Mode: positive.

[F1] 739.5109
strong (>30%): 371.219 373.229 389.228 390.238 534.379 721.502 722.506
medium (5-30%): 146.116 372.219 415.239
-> Neutral losses: H2O to 721.502. Candidate ion formulas, none certain: C40H71N2O10+ (score 0.62, explains 91%). The first would be C40H70N2O10 as [M+H]+. Assuming C40H71N2O10+: assigned ions: 721.502 C40H69N2O9+, 534.379 C31H52NO6+, 373.229 C25H29N2O+. RT = 6.2 min

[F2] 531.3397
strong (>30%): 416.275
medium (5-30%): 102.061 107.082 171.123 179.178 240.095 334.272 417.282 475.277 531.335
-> Ion formula probably C28H48N2NaO6+. Confidence 0.59. RT = 6.3 min.
Peaks:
- 416.275 C23H39NNaO4+
- 475.277 C24H40N2NaO6+ loss of C4H8
- 531.335 C28H48N2NaO6+ precursor

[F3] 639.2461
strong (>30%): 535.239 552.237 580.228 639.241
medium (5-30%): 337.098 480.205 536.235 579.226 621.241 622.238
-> C35H35N4O8+; most likely C35H34N4O8 as [M+H]+. No structure assigned. Likely class: Tetrapyrroles and derivatives. A better scan would help confirm this. Confidence 0.89. RT = 7.2 min.
Peaks:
- 337.098 C22H13N2O2+
- 579.226 C33H31N4O6+ loss of C2H4O2
- 639.241 C35H35N4O8+ precursor

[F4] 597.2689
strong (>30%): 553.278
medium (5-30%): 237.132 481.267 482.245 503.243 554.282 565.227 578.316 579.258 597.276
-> Neutral losses: H2O to 579.258, CO2 to 553.278. Candidate ion formulas, none certain: C28H41N2O12+ (score 0.16, explains 64%). RT = 7.3 min

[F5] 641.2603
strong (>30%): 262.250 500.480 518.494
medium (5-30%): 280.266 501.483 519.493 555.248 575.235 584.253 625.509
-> Ion formula probably C35H37N4O8+. Much of the strong signal is not assigned to this ion. RT = 7.6 min

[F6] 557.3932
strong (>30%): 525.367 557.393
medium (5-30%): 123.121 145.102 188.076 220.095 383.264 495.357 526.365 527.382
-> Neutral losses: CH2O to 527.382, CH4O to 525.367. Small ions: 145.102 C11H13+. RT = 7.8 min

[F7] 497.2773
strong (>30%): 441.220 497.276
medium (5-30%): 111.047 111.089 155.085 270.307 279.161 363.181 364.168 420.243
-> Ion formula probably C28H43NaO4P+. Another ion of the same compound would help confirm this. RT = 8.2 min

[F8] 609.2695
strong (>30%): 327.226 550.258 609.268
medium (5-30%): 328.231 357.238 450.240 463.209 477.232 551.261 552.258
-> Neutral losses: C6H10O4 to 463.209. RT = 8.3 min

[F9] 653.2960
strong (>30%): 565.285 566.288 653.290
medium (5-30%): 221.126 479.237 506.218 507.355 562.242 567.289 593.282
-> Ion formula probably C37H41N4O7+. A better scan would help confirm this. Confidence 0.80. RT = 8.8 min.
Peaks:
- 506.218 C29H32NO7+
- 565.285 C34H37N4O4+ loss of C3H4O3
- 653.290 C37H41N4O7+ precursor
Chance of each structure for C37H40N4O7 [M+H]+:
- C=Cc1c(C)c2cc3nc(c4c5nc(cc6[nH]c(cc1[nH]2)c(C)c6CC)C(C)=C5C(=O)OC4(OC)C(=O)OC)C(CCC(=O)OC)C3C, p=10%
- C=Cc1c(C)c2cc3nc(c(C(=O)C(=O)OC)c4[nH]c(cc5nc(cc1[nH]2)C(C)=C5CC)c(C)c4C(=O)OC)C(CCC(=O)OC)C3C, p=3%
- none of these, p=87%

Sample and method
Sample origin: Porites
MS platform: maXis
Study design: Coral (Porites) samples were collected to allow 3D visualization of the coral metabolome.
Sample metadata: material: coral tissue
Title: 3D Coral Metabolomics
